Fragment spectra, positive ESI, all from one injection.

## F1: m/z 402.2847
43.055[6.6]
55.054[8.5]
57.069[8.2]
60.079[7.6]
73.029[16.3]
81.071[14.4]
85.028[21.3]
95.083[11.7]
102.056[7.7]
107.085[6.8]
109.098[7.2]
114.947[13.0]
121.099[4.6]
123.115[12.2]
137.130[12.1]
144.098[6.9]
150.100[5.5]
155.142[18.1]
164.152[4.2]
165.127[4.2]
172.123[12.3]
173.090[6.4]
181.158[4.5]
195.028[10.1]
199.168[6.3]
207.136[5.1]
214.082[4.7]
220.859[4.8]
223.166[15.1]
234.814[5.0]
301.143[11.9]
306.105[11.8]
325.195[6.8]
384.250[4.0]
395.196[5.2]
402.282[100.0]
Best ion formula, uncertain: C21H40NO6+. Eluted at 8.1 min.

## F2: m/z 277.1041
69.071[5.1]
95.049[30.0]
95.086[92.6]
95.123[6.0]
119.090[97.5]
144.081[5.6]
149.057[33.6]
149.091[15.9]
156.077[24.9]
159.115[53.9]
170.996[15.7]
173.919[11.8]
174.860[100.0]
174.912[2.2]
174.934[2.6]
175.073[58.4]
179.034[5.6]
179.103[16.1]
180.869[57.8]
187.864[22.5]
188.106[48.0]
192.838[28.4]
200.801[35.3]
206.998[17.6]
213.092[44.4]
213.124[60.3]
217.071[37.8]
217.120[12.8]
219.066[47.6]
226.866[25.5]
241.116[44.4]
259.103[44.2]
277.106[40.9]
Best ion formula, uncertain: C13H18NaO5+. Much of the strong signal is not assigned to this ion. Eluted at 8.1 min.

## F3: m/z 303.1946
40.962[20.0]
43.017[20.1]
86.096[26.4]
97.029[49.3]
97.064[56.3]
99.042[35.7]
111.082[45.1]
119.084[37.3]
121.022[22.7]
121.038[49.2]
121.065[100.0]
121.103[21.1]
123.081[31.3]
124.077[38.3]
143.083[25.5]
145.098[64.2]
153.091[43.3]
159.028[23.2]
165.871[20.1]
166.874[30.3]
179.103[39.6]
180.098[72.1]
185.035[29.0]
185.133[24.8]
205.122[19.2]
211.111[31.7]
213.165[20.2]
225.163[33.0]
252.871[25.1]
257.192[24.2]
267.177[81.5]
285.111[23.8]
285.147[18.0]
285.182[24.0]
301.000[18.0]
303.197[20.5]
Fragments with one fitting formula: 123.081 C8H11O+, 121.065 C8H9O+, 97.029 C5H5O2+, 86.096 C5H12N+. Formula: undetermined. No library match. Eluted at 8.4 min.

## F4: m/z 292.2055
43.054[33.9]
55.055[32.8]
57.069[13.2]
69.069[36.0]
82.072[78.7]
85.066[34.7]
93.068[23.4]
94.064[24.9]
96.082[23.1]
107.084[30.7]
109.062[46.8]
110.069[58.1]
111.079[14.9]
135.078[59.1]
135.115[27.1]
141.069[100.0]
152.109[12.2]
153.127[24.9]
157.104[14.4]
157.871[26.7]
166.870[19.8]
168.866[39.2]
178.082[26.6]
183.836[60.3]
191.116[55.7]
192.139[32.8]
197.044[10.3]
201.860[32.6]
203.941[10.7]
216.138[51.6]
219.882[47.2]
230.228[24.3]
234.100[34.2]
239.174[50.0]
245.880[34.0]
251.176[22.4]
Best ion formula, uncertain: C21H26N+. Much of the strong signal is not assigned to this ion. Eluted at 8.4 min.

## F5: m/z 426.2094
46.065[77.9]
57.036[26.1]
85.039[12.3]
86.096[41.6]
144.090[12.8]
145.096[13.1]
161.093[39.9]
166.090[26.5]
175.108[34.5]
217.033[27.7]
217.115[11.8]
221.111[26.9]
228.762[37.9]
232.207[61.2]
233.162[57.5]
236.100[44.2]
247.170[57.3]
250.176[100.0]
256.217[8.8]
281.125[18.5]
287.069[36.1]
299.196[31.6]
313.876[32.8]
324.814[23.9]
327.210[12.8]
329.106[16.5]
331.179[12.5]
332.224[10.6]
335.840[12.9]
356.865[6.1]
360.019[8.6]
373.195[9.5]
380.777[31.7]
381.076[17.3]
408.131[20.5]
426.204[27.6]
Neutral losses: C6H8O6 to 250.176. Fragments with one fitting formula: 145.096 C6H13N2O2+, 86.096 C5H12N+, 85.039 C3H5N2O+, 46.065 C2H8N+. Formula: undetermined. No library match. Eluted at 8.4 min.

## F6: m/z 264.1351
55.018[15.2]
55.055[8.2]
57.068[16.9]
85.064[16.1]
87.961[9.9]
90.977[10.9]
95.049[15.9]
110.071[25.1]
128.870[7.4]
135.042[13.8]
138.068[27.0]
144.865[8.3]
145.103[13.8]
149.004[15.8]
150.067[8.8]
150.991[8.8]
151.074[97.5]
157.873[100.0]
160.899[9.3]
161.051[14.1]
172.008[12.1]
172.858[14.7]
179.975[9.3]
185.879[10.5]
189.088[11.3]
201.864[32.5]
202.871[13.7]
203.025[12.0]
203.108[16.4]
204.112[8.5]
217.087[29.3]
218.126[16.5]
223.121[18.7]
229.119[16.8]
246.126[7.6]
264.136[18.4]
Fragments with one fitting formula: 95.049 C6H7O+, 55.018 C3H3O+. Formula: undetermined. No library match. Eluted at 8.2 min.

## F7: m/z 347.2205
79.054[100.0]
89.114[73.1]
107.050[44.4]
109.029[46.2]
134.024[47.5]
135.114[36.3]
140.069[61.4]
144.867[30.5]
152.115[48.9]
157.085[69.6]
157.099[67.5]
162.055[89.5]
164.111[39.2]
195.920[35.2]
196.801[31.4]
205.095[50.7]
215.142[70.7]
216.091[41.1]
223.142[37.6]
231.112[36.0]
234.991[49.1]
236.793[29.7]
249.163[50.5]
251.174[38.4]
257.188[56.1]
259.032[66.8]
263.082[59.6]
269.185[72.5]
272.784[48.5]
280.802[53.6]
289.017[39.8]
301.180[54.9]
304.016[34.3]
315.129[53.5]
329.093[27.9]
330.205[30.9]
Best ion formula, uncertain: C21H31O4+. Much of the strong signal is not assigned to this ion. Eluted at 8.1 min.

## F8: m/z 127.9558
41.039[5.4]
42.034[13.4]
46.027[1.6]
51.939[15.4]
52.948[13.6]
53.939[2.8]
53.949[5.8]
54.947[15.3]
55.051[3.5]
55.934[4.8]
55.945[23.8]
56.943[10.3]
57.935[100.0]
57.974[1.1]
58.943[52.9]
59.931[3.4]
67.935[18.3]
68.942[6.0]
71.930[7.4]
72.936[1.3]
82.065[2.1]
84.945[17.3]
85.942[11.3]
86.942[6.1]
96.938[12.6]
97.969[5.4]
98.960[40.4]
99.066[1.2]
Likely inorganic or metal-containing ion. Eluted at 8.4 min.

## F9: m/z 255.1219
43.055[23.4] [C3H7+]
55.017[9.0] [C3H3O+]
55.055[21.0] [C4H7+]
61.040[26.5]
85.028[41.5] [C4H5O2+]
97.027[14.4]
98.982[13.8]
99.043[12.1] [C5H7O2+]
105.071[26.5] [C8H9+]
108.970[8.6]
109.101[9.2] [C8H13+]
113.096[8.0] [C7H13O+]
121.064[17.2] [C8H9O+]
123.039[13.7]
129.000[9.0]
130.061[21.7]
131.085[14.1] [C10H11+]
135.078[15.4]
135.117[9.8] [C10H15+]
139.059[9.2] [C4H11O5+]
140.911[12.1]
147.079[22.7]
147.115[12.0]
153.055[11.6] [C8H9O3+]
153.865[26.7]
159.112[15.7]
161.130[7.5]
167.037[8.5]
169.089[13.5]
179.108[6.8]
184.058[8.8]
195.101[100.0] [C11H15O3+ loss of C2H4O2]
201.092[6.5]
209.071[15.5]
223.070[16.0]
226.029[12.8]
Best ion formula, uncertain: C13H19O5+. Eluted at 8.1 min.

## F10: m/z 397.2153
43.018[1.2]
55.056[3.2]
59.048[1.4]
76.022[14.9]
100.076[1.1]
110.033[2.1]
120.079[1.2]
145.102[1.6]
149.093[2.8]
161.130[1.4]
162.021[4.8]
179.047[30.1] [C5H11N2O3S+]
199.075[1.1]
203.144[4.5] [C14H19O+]
205.083[1.5]
219.174[100.0] [C15H23O+]
220.176[3.4]
227.920[1.1]
234.120[1.2]
235.158[1.7]
243.052[1.2]
249.103[1.7]
261.143[1.2]
263.161[1.3]
277.824[2.8]
309.160[1.5]
361.156[1.3]
Best ion formula, uncertain: C20H33N2O4S+. Likely class: Carboxylic acids and derivatives. Eluted at 8.3 min.

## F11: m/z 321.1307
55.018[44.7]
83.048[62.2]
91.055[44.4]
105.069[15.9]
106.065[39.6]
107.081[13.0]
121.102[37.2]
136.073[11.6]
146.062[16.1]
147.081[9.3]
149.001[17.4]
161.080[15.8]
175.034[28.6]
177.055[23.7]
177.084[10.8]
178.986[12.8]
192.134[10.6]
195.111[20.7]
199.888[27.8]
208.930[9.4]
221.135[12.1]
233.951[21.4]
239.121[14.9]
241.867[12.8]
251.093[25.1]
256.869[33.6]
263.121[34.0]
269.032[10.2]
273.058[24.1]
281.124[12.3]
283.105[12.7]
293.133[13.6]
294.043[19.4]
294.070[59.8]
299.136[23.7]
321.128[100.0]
Fragments with one fitting formula: 107.081 C3H11N2O2+, 106.065 C7H8N+, 105.069 C8H9+, 55.018 C3H3O+. Formula: undetermined. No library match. Eluted at 8.3 min.

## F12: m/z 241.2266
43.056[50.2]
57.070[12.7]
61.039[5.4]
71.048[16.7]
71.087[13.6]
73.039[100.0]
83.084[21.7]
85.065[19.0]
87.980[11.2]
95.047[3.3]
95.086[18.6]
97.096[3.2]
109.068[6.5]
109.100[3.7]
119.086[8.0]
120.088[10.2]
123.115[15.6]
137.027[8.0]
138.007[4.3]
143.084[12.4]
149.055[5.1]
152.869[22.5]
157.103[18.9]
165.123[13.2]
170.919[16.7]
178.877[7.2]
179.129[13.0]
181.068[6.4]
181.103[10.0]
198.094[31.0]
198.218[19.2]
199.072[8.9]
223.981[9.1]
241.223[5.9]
Fragments with one fitting formula: 95.086 C7H11+, 85.065 C5H9O+, 73.039 C2H5N2O+, 57.070 C4H9+. Formula: undetermined. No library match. Eluted at 8.4 min.

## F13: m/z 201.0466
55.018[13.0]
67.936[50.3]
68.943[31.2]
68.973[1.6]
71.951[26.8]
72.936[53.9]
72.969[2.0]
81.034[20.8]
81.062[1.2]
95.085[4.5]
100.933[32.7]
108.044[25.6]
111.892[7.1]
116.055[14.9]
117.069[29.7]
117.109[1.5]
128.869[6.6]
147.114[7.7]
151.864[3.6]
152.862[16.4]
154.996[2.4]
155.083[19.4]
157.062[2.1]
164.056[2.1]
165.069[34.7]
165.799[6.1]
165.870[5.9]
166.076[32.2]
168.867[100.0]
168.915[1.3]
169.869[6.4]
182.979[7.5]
Best ion formula, uncertain: C13H10Cl+. This spectrum alone may not be enough to confirm it. Much of the strong signal is not assigned to this ion. Eluted at 8.2 min.

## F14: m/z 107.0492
55.017[21.0] [C3H3O+ loss of C4H4]
55.050[1.2]
56.942[10.5]
57.933[7.7]
65.039[11.2] [C5H5+ loss of C2H2O]
66.047[5.9]
72.936[24.0]
77.038[100.0] [C6H5+ loss of CH2O]
79.055[41.1] [C6H7+ loss of CO]
79.080[2.2]
80.048[48.0]
91.054[31.9]
107.047[18.8]
Best ion formula, uncertain: C7H7O+. Eluted at 8.4 min.

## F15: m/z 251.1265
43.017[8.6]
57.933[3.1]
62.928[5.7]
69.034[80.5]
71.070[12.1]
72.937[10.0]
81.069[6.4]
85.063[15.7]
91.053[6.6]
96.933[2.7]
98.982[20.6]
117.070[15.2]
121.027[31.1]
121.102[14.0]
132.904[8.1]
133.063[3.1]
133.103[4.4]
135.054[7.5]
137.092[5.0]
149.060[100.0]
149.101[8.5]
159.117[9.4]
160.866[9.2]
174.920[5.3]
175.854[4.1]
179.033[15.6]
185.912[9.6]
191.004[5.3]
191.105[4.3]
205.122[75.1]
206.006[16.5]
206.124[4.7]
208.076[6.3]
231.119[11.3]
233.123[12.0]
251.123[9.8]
Neutral losses: HF to 231.119. Fragments with one fitting formula: 159.117 C12H15+, 117.070 C9H9+, 81.069 C6H9+, 43.017 C2H3O+. Formula: undetermined. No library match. Eluted at 8.4 min.

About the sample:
Organism: Homo sapiens
Acquired on: 6545 Q-TOF LC/MS
Dose: 5 uL injection
Method: reversed-phase LC
Project: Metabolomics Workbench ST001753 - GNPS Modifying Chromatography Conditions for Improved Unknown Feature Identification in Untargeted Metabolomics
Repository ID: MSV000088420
